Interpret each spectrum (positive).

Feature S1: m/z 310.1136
over 30%: m/z 55.055 [C4H7+]	67.055 [C5H7+]	69.070 [C5H9+]	81.070 [C6H9+]	84.045 [C4H6NO+]	95.086 [C7H11+]	121.028 [C7H5O2+]	167.034 [C8H7O4+]	197.044 [C9H9O5+]	274.091
-> Likely formula C11H19NO9 ([M+H]+, ion C11H20NO9+). Estimated probability 0.93. It comes off at 2.1 min.
Structure candidates for C11H19NO9 [M+H]+, most likely first: 0.30 N-acetylneuraminate, CC(=O)NC1C(O)CC(O)(C(=O)O)OC1C(O)C(O)CO; 0.11 Aceneuramic acid, CC(=O)NC(C(O)CC(=O)C(=O)O)C(O)C(O)C(O)CO; 0.09 CC(=O)NC(C(O)C(O)CO)C1OC(O)(C(=O)O)CC1O; 0.04 CC(=O)NC1C(C(=O)O)OC(C(O)C(O)CO)C(O)C1O; 0.03 CC(=O)NC1C(O)CC(O)(C(=O)O)OC(C(O)CO)C1O; 0.43 none of these

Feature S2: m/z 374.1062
over 30%: m/z 70.066 [C4H8N+]	296.074	356.095 [C13H19NNaO9+ (H2O lost)]	374.105 [C13H21NNaO10+ (precursor)]
5 to 30%: m/z 178.050 [C9H8NO3+]	179.034 [C9H7O4+]	182.045 [C8H8NO4+]	196.061 [C9H10NO4+]	314.083	316.102 [C11H19NNaO8+ (C2H2O2 lost)]
-> Likely formula C13H21NO10 ([M+Na]+, ion C13H21NNaO10+). A better scan would help confirm this. Estimated probability 0.83. It comes off at 2.1 min.
Structure candidates for C13H21NO10 [M+Na]+, most likely first: 0.15 N-Acetyl-9-O-acetylneuraminic acid, CC(=O)NC1C(O)CC(O)(C(=O)O)OC1C(O)C(O)COC(C)=O; 0.07 CC(=O)NC1C(OC(C)=O)CC(O)(C(=O)O)OC1C(O)C(O)CO; 0.04 CC(=O)N(C(C)=O)C1C(O)CC(O)(C(=O)O)OC1C(O)C(O)CO; 0.03 7-O-Acetyl-N-acetylneuraminic acid, CC(=O)NC1C(O)CC(O)(C(=O)O)OC1C(OC(C)=O)C(O)CO; 0.71 none of these

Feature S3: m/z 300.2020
over 30%: m/z 57.070 [C4H9+]	89.060 [C4H9O2+]	95.086 [C7H11+]	133.086 [C6H13O3+]	283.174
5 to 30%: m/z 55.055 [C4H7+]	67.055 [C5H7+]	69.070 [C5H9+]	70.066 [C4H8N+]	81.070 [C6H9+]
-> Best ion formula, uncertain: C12H30NO7+. Estimated probability 0.66. It comes off at 2.1 min.
Structure candidates for C12H26O7 [M+NH4]+, most likely first: 0.26 Hexaethylene glycol, OCCOCCOCCOCCOCCOCCO; 0.74 none of these

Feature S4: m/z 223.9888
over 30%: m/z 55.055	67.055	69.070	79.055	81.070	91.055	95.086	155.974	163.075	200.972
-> Reads as inorganic or metal-containing ion. A better scan would help confirm this. Estimated probability 0.78. It comes off at 2.1 min.

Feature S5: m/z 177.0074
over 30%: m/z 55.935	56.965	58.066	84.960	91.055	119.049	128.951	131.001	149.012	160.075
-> Reads as metal adduct ion. Estimated probability 0.64. It comes off at 2.2 min.

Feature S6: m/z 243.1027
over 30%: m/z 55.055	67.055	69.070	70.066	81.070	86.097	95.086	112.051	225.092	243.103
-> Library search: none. Candidate ion formulas, none certain: C8H15N6OS+ (score 0.83, explains 96%). Top candidate: [M+H]+ of C8H14N6OS. Assuming C8H15N6OS+: main product ions: 225.092 C8H13N6S+, 112.051 C4H6N3O+, 86.097 C5H12N+, 70.066 C4H8N+, 55.055 C4H7+. Precursor loses H2O to 225.092. It comes off at 2.2 min.

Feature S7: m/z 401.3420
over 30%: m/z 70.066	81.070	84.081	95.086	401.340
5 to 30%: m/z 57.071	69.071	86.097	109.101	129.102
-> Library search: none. Formula: undetermined. Fragments with one fitting formula: 129.102 C6H13N2O+, 109.101 C8H13+, 95.086 C7H11+, 86.097 C5H12N+, 84.081 C5H10N+, 81.070 C6H9+, 70.066 C4H8N+, 69.071 C5H9+, 57.071 C4H9+. Commonly read as 86.097 (leucine or isoleucine immonium), 84.081 (lysine or pipecolate immonium), 70.066 (proline immonium), though other structures fit. It comes off at 2.2 min.

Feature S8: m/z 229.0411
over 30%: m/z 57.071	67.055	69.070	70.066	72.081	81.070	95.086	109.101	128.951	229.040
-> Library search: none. Formula: undetermined. Fragments with one fitting formula: 70.066 C4H8N+. Commonly read as 70.066 (proline immonium), though other structures fit. It comes off at 2.2 min.

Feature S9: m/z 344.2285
over 30%: m/z 89.060 [C4H9O2+]	133.086 [C6H13O3+]	327.201
5 to 30%: m/z 67.055 [C5H7+]	81.070 [C6H9+]	91.055 [C7H7+]	93.070 [C7H9+]	105.070 [C8H9+]	119.086 [C9H11+]	177.112 [C8H17O4+]
-> [M+NH4]+ of C14H30O8; best candidate, uncertain: heptaethylene glycol, OCCOCCOCCOCCOCCOCCOCCO. Estimated probability 0.56. It comes off at 2.2 min.
Structure candidates for C14H30O8 [M+NH4]+, most likely first: 0.56 heptaethylene glycol, OCCOCCOCCOCCOCCOCCOCCO; 0.44 none of these

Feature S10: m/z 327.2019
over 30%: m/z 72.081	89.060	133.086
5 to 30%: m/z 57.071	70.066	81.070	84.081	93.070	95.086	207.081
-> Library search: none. Formula: undetermined. Fragments with one fitting formula: 133.086 C6H13O3+, 95.086 C7H11+, 93.070 C7H9+, 89.060 C4H9O2+, 84.081 C5H10N+, 81.070 C6H9+, 72.081 C4H10N+, 70.066 C4H8N+, 57.071 C4H9+. Commonly read as 133.086 (polyethylene glycol unit), 89.060 (polyethylene glycol unit), 70.066 (proline immonium), though other structures fit. It comes off at 2.2 min.

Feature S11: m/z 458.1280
over 30%: m/z 70.066 [C4H8N+]	84.045 [C4H6NO+]	84.081 [C5H10N+]	86.097 [C5H12N+]	129.102	380.097 [C15H19NNaO9+ (C2H6O3 lost)]	398.105	440.116 [C17H23NNaO11+ (H2O lost)]	458.126 [C17H25NNaO12+ (precursor)]
5 to 30%: m/z 110.071
-> Likely formula C17H25NO12 ([M+Na]+, ion C17H25NNaO12+). This ion alone may not settle the call. Estimated probability 0.87. It comes off at 2.2 min.

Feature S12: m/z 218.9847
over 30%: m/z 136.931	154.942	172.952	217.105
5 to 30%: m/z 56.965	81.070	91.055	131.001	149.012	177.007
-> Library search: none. Formula: undetermined. It comes off at 2.2 min.

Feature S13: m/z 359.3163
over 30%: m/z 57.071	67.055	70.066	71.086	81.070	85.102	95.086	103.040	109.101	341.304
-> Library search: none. Formula: undetermined. Fragments with one fitting formula: 109.101 C8H13+, 103.040 C4H7O3+, 95.086 C7H11+, 85.102 C6H13+, 81.070 C6H9+, 71.086 C5H11+, 70.066 C4H8N+, 67.055 C5H7+. Commonly read as 70.066 (proline immonium), though other structures fit. It comes off at 2.2 min.

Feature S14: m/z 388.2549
over 30%: m/z 89.060 [C4H9O2+ (piece *CCOCCO)]	133.086 [C6H13O3+ (piece *CCOCCOCCO)]	371.227
5 to 30%: m/z 70.066	84.081	177.112 [C8H17O4+ (piece *CCOCCOCCOCCO)]	372.230
up to 5%: m/z 90.063	134.090	221.138
-> Likely Octaethylene glycol, OCCOCCOCCOCCOCCOCCOCCOCCO (C16H34O9, [M+NH4]+). Class: Organooxygen compounds. Estimated probability 0.89. It comes off at 2.2 min.
Structure candidates for C16H34O9 [M+NH4]+, most likely first: 0.89 Octaethylene glycol, OCCOCCOCCOCCOCCOCCOCCOCCO; 0.11 none of these

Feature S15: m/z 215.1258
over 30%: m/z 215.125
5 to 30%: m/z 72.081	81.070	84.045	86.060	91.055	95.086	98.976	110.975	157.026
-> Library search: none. Formula: undetermined. Fragments with one fitting formula: 72.081 C4H10N+. It comes off at 2.2 min.

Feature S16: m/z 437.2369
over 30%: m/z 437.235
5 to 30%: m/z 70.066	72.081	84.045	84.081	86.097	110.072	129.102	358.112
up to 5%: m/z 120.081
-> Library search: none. Formula: undetermined. Fragments with one fitting formula: 129.102 C6H13N2O+, 120.081 C8H10N+, 110.072 C5H8N3+, 86.097 C5H12N+, 84.081 C5H10N+, 84.045 C4H6NO+, 72.081 C4H10N+, 70.066 C4H8N+. Commonly read as 110.072 (histidine immonium), 86.097 (leucine or isoleucine immonium), 84.081 (lysine or pipecolate immonium), though other structures fit. It comes off at 2.3 min.

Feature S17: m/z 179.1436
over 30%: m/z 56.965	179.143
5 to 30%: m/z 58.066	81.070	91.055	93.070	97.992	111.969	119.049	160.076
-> Likely formula C12H18O ([M+H]+, ion C12H19O+). It comes off at 2.3 min.

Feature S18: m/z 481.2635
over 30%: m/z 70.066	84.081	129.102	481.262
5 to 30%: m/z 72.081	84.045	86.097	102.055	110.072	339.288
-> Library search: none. Formula: undetermined. Fragments with one fitting formula: 129.102 C6H13N2O+, 110.072 C5H8N3+, 102.055 C4H8NO2+, 86.097 C5H12N+, 84.081 C5H10N+, 84.045 C4H6NO+, 72.081 C4H10N+, 70.066 C4H8N+. Commonly read as 110.072 (histidine immonium), 86.097 (leucine or isoleucine immonium), 84.081 (lysine or pipecolate immonium), though other structures fit. It comes off at 2.3 min.

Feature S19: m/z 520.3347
over 30%: m/z 70.066	72.081	84.081	86.097	89.060 [C4H9O2+]	129.102	133.086 [C6H13O3+]	264.268
5 to 30%: m/z 84.045	177.112 [C8H17O4+]
-> Composition C22H50NO12+; not identified further. Class: Organooxygen compounds. A better scan would help confirm this. Estimated probability 0.91. It comes off at 2.3 min.

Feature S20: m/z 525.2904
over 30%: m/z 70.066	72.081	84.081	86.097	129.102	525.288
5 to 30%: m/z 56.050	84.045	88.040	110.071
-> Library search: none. Formula: undetermined. Fragments with one fitting formula: 129.102 C6H13N2O+, 110.071 C5H8N3+, 88.040 C3H6NO2+, 86.097 C5H12N+, 84.081 C5H10N+, 84.045 C4H6NO+, 72.081 C4H10N+, 70.066 C4H8N+, 56.050 C3H6N+. Commonly read as 110.071 (histidine immonium), 86.097 (leucine or isoleucine immonium), 84.081 (lysine or pipecolate immonium), though other structures fit. It comes off at 2.3 min.

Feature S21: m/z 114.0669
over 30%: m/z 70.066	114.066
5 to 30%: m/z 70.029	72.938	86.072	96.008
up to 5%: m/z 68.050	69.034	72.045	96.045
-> Best ion formula, uncertain: C4H8N3O+. It comes off at 2.3 min.

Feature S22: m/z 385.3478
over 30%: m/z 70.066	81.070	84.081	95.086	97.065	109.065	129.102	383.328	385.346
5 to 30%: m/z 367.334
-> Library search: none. Formula: undetermined. Fragments with one fitting formula: 129.102 C6H13N2O+, 109.065 C7H9O+, 97.065 C6H9O+, 95.086 C7H11+, 84.081 C5H10N+, 81.070 C6H9+, 70.066 C4H8N+. Commonly read as 84.081 (lysine or pipecolate immonium), 70.066 (proline immonium), though other structures fit. It comes off at 2.3 min.

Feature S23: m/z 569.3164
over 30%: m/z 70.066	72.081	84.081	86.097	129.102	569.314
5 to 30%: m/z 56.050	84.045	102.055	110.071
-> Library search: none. Candidate ion formulas, none certain: C31H45N4O4S+ (score 0.11, explains 92%). Fragments with one fitting formula: 129.102 C6H13N2O+, 110.071 C5H8N3+, 102.055 C4H8NO2+, 86.097 C5H12N+, 84.081 C5H10N+, 84.045 C4H6NO+, 72.081 C4H10N+, 70.066 C4H8N+, 56.050 C3H6N+. Commonly read as 110.071 (histidine immonium), 84.081 (lysine or pipecolate immonium), 84.045 (glutamate or glutamine fragment), though other structures fit. It comes off at 2.3 min.

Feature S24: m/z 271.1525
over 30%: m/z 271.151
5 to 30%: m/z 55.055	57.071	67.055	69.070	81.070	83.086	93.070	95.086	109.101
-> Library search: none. Formula: undetermined. Fragments with one fitting formula: 109.101 C8H13+, 95.086 C7H11+, 93.070 C7H9+, 83.086 C6H11+, 81.070 C6H9+, 69.070 C5H9+, 67.055 C5H7+. It comes off at 2.3 min.

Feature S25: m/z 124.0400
over 30%: m/z 124.039 [C6H6NO2+ (precursor)]
5 to 30%: m/z 80.050 [C5H6N+ (CO2 lost)]	84.960	96.045 [C5H6NO+ (CO lost)]
up to 5%: m/z 78.034 [C5H4N+ (CH2O2 lost)]	81.053	84.045	95.050	106.029 [C6H4NO+ (H2O lost)]	107.061
-> Likely nicotinic acid, O=C(O)c1cccnc1 or a close isomer (C6H5NO2, [M+H]+). Class: Pyridines and derivatives. Estimated probability 0.71. It comes off at 2.3 min.
Structure candidates for C6H5NO2 [M+H]+, most likely first: 0.45 nicotinic acid, O=C(O)c1cccnc1; 0.55 none of these

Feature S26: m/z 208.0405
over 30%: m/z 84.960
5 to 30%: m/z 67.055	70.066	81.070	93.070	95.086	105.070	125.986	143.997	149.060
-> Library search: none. Formula: undetermined. Fragments with one fitting formula: 70.066 C4H8N+. It comes off at 2.4 min.

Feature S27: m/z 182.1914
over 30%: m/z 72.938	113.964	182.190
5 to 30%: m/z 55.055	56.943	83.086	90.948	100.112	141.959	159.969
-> Composition C12H24N+; not identified further. Much of the strong signal is not assigned to this ion. It comes off at 2.4 min.

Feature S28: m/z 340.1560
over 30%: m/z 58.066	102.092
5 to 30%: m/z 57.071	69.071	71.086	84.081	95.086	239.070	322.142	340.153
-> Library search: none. Formula: undetermined. Fragments with one fitting formula: 102.092 C5H12NO+, 95.086 C7H11+, 84.081 C5H10N+, 71.086 C5H11+, 69.071 C5H9+. It comes off at 2.4 min.

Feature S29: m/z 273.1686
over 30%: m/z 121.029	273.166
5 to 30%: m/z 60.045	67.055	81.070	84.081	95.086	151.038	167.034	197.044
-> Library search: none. Formula: undetermined. Fragments with one fitting formula: 95.086 C7H11+, 84.081 C5H10N+, 81.070 C6H9+, 67.055 C5H7+. Commonly read as 84.081 (lysine or pipecolate immonium), though other structures fit. It comes off at 2.4 min.

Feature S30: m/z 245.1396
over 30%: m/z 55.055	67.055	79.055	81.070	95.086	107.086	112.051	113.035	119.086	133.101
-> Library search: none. Formula: undetermined. Fragments with one fitting formula: 112.051 C4H6N3O+, 107.086 C8H11+, 95.086 C7H11+, 81.070 C6H9+, 79.055 C6H7+. It comes off at 2.4 min.

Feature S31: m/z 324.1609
over 30%: m/z 195.080 [C14H11O+]	324.158 [C20H22NO3+ (precursor)]
5 to 30%: m/z 58.066 [C3H8N+]	67.055 [C5H7+]	70.066 [C4H8N+]	72.081 [C4H10N+]	81.070 [C6H9+]	84.081 [C5H10N+]	95.086 [C7H11+]	196.083
-> Likely formula C20H21NO3 ([M+H]+, ion C20H22NO3+). A better scan would help confirm this. Estimated probability 0.74. It comes off at 2.4 min.

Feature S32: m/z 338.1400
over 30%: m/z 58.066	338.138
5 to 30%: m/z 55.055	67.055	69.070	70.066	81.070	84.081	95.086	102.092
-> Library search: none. Candidate ion formulas, none certain: C20H20NO4+ (score 0.34, explains 92%). Fragments with one fitting formula: 102.092 C5H12NO+, 95.086 C7H11+, 84.081 C5H10N+, 81.070 C6H9+, 70.066 C4H8N+, 69.070 C5H9+, 67.055 C5H7+, 58.066 C3H8N+. It comes off at 2.4 min.

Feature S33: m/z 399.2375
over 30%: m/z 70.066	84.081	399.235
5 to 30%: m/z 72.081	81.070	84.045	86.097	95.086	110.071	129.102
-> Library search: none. Formula: undetermined. Fragments with one fitting formula: 129.102 C6H13N2O+, 110.071 C5H8N3+, 95.086 C7H11+, 86.097 C5H12N+, 84.081 C5H10N+, 84.045 C4H6NO+, 81.070 C6H9+, 72.081 C4H10N+, 70.066 C4H8N+. Commonly read as 110.071 (histidine immonium), 86.097 (leucine or isoleucine immonium), 84.081 (lysine or pipecolate immonium), though other structures fit. It comes off at 2.4 min.

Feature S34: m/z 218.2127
over 30%: m/z 218.211 [C12H28NO2+ (precursor)]
5 to 30%: m/z 57.071 [C4H9+]	70.066 [C4H8N+]	88.076 [C4H10NO+]	106.087 [C4H12NO2+]	200.201 [C12H26NO+ (H2O lost)]
up to 5%: m/z 71.086 [C5H11+]	102.092 [C5H12NO+]	154.941	172.952
-> [M+H]+ of C12H27NO2; best candidate, uncertain: 2-[2-hydroxyethyl(octyl)amino]ethanol, CCCCCCCCN(CCO)CCO. Class: Organonitrogen compounds. Estimated probability 0.56. It comes off at 2.4 min.
Structure candidates, most likely first: 0.56 2-[2-hydroxyethyl(octyl)amino]ethanol, CCCCCCCCN(CCO)CCO as [M+H]+; 0.07 Dodecanoic acid, CCCCCCCCCCCC(=O)O as [M+NH4]+; 0.37 none of these

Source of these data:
Instrument: Q Exactive Plus
Run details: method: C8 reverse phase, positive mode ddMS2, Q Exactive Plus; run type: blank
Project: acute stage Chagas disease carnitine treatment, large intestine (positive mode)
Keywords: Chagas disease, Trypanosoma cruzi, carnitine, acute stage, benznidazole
